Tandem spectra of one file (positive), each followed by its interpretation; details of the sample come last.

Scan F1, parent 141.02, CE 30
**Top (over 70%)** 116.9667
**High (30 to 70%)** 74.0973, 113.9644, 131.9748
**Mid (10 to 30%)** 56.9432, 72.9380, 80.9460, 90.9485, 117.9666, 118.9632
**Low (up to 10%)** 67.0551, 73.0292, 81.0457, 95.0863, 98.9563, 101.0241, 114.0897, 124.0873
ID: Reads as inorganic or metal-containing ion. Retention time: 2.4 min.

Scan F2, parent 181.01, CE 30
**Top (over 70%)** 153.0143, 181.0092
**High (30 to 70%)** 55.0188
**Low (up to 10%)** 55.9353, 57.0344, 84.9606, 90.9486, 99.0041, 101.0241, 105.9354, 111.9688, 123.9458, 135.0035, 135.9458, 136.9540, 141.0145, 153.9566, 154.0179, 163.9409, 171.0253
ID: Low-mass fragments fit 101.0241 C4H5O3+, 55.0188 C3H3O+. Retention time: 2.4 min.

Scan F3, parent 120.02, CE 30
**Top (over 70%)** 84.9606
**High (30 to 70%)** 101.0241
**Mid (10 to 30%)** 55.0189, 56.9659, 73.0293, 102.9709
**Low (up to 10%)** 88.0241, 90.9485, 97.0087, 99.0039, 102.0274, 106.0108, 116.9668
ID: Low-mass fragments fit 55.0189 C3H3O+. Retention time: 2.4 min.

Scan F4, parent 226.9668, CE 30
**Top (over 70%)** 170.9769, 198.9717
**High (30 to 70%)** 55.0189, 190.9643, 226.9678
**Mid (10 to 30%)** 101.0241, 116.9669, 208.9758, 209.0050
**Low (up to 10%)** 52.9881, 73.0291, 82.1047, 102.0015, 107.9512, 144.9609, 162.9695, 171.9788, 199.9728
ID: Reads as inorganic or metal-containing ion. Retention time: 2.4 min.

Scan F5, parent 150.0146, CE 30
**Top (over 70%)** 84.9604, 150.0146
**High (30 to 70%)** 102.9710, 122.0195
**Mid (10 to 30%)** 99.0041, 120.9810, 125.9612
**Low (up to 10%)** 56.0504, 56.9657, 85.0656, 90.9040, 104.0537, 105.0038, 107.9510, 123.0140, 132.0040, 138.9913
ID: Reads as inorganic or metal-containing ion. Retention time: 2.4 min.

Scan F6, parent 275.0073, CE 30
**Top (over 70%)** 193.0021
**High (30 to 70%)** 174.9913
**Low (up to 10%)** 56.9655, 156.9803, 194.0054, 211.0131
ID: Reads as metal adduct ion. Retention time: 2.4 min.

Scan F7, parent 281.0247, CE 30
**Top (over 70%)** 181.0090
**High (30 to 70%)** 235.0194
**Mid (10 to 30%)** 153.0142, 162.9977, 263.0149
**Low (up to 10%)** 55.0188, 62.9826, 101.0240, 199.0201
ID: Low-mass fragments fit 101.0240 C4H5O3+, 55.0188 C3H3O+. Retention time: 2.4 min.

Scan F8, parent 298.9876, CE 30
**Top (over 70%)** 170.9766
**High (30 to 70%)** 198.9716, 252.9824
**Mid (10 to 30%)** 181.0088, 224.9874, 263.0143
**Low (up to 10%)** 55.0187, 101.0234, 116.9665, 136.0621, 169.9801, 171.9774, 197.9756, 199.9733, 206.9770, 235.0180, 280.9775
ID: Reads as inorganic or metal-containing ion. Retention time: 2.5 min.

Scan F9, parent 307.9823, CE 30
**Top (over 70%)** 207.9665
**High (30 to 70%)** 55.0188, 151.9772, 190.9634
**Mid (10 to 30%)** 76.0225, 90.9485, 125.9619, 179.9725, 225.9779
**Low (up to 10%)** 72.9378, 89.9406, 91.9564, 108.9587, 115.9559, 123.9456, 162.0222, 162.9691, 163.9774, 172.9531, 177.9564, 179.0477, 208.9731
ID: Reads as inorganic or metal-containing ion. Retention time: 2.5 min.

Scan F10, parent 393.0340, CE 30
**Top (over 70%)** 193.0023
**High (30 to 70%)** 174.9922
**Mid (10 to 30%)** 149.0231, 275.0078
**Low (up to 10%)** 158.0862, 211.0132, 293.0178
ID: Unassigned. Retention time: 2.5 min.

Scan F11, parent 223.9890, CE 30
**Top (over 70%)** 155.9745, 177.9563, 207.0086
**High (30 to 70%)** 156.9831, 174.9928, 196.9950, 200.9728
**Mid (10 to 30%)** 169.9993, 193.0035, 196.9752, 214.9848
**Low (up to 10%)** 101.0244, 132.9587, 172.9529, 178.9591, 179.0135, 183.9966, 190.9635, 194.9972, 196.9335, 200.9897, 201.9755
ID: Reads as inorganic or metal-containing ion. This scan alone may not settle the call. Retention time: 2.5 min.

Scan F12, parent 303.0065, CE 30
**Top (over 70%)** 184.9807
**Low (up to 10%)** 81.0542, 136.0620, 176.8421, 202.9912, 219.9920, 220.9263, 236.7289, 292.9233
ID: Reads as inorganic or metal-containing ion. Retention time: 2.5 min.

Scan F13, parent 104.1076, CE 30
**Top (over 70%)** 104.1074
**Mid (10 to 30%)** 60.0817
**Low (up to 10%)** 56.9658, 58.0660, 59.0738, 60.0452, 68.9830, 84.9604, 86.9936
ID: Low-mass fragments fit 60.0817 C3H10N+, 58.0660 C3H8N+. Retention time: 2.5 min.

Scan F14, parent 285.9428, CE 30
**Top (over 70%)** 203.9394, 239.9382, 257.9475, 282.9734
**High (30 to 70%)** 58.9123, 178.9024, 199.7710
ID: Reads as inorganic or metal-containing ion. Retention time: 2.5 min.

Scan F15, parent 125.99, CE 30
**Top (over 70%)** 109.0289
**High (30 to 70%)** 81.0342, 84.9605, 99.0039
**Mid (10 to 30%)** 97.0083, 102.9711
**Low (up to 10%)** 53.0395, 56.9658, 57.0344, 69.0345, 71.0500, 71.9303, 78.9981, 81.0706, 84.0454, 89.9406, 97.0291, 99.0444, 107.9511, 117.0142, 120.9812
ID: Not annotated. Retention time: 2.5 min.

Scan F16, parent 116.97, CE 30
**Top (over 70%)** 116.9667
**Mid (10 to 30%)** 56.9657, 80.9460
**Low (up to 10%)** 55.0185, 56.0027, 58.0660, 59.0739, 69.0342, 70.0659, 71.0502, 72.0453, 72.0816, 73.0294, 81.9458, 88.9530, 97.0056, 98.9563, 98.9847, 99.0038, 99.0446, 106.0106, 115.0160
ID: Unassigned. The spectrum may be mixed. Retention time: 2.5 min.

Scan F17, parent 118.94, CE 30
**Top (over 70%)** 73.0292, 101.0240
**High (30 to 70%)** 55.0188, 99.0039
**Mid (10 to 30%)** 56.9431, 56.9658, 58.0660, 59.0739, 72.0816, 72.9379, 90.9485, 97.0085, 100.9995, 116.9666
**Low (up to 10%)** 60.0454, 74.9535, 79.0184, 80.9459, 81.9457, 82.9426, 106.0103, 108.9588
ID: No confident match or formula. Retention time: 2.5 min.

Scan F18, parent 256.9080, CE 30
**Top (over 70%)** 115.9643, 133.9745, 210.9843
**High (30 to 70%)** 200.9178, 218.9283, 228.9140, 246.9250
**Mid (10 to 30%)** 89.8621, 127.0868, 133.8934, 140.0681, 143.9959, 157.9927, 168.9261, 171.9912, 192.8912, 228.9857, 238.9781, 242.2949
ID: Reads as inorganic or metal-containing ion. Retention time: 2.5 min.

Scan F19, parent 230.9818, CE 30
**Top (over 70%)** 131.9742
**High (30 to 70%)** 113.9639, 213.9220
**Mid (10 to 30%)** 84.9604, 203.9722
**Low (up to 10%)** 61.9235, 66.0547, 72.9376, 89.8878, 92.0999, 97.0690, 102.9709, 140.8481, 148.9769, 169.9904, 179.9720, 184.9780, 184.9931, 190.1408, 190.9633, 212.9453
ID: Reads as inorganic or metal-containing ion. Retention time: 2.5 min.

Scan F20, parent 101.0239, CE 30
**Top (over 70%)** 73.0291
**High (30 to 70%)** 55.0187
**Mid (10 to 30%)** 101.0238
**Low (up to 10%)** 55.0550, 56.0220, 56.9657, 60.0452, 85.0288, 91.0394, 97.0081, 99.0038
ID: Low-mass fragments fit 73.0291 C3H5O2+, 55.0187 C3H3O+. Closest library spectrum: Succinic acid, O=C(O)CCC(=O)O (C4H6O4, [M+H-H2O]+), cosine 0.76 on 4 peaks; too weak to name it. Retention time: 2.5 min.

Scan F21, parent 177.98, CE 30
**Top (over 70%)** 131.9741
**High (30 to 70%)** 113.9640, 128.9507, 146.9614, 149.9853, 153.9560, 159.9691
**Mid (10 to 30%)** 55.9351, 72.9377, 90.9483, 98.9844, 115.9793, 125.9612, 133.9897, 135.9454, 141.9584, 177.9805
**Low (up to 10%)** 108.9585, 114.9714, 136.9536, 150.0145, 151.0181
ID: Reads as inorganic or metal-containing ion. The spectrum may be mixed. Retention time: 2.5 min.

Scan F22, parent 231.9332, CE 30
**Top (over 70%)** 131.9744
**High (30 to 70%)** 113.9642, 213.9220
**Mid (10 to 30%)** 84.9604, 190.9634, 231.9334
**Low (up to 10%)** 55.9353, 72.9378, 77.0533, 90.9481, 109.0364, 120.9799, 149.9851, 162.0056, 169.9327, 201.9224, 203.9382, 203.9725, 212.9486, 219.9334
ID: Reads as inorganic or metal-containing ion. The spectrum may be mixed. Retention time: 2.5 min.

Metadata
Sample origin: Zea mays
MS platform: Thermo Q Exactive Orbitrap
Study design: Maize plants were grown under different temperature regimes (normal, hot day, hot day and hot night). Developing kernels were sampled at several days after pollination.
Sample: method: positive mode; material: Maize kernel; treatment: control temperature (normal day / normal night); time: 16 days after pollination; chromatography: Reversed phase; ACE Excel 2 C18-PFP (100 x 2.1mm, 2um)
Study: 2014 Biotron Experiment Metabolites
